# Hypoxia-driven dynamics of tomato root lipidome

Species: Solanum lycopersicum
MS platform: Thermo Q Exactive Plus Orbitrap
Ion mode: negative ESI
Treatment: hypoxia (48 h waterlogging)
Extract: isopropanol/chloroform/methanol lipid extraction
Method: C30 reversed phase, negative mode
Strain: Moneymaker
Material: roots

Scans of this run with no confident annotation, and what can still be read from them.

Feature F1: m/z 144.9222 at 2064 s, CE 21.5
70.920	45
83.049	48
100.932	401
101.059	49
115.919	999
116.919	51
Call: Likely inorganic or metal-containing ion. (p = 0.80)

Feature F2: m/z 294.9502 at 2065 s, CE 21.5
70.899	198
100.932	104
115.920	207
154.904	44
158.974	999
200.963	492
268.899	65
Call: Likely inorganic or metal-containing ion. (p = 0.80)

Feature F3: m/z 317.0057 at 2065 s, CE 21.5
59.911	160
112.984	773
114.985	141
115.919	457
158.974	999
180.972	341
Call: Likely inorganic or metal-containing ion. (p = 0.80)

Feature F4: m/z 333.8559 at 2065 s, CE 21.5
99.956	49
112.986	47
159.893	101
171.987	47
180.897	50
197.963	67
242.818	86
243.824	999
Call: Likely inorganic or metal-containing ion. This scan alone may not settle the call. (p = 0.78)

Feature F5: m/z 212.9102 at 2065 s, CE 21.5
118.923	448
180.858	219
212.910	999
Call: Likely inorganic or metal-containing ion. (p = 0.80)

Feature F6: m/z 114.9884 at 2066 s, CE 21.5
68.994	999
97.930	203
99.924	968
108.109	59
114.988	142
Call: Likely inorganic or metal-containing ion. This scan alone may not settle the call. (p = 0.78) The spectrum may be mixed.

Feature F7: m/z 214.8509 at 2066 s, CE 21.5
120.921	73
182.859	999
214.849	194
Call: Likely inorganic or metal-containing ion. This scan alone may not settle the call. (p = 0.78) The spectrum may be mixed.

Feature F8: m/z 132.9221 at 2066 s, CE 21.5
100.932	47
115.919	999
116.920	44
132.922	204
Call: Likely inorganic or metal-containing ion. This scan alone may not settle the call. (p = 0.77)

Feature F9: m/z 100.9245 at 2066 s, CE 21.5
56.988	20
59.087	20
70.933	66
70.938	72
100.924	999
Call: Likely inorganic or metal-containing ion. (p = 0.65) The spectrum may be mixed.

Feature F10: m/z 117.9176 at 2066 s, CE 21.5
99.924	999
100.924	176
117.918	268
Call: Likely inorganic or metal-containing ion. This scan alone may not settle the call. (p = 0.78) The spectrum may be mixed.

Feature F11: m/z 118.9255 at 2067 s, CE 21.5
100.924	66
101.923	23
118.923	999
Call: Likely inorganic or metal-containing ion. This scan alone may not settle the call. (p = 0.78)

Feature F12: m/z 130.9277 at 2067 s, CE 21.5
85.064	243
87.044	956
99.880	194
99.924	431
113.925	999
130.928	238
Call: Likely inorganic or metal-containing ion. (p = 0.80) The spectrum may be mixed.

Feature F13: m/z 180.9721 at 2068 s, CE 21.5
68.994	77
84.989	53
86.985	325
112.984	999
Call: Likely inorganic or metal-containing ion. (p = 0.80)

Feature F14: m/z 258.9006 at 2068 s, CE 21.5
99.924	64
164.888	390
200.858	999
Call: Likely inorganic or metal-containing ion. This scan alone may not settle the call. (p = 0.78)

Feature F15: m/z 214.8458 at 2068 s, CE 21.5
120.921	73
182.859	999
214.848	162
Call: Likely inorganic or metal-containing ion. This scan alone may not settle the call. (p = 0.78) The spectrum may be mixed.
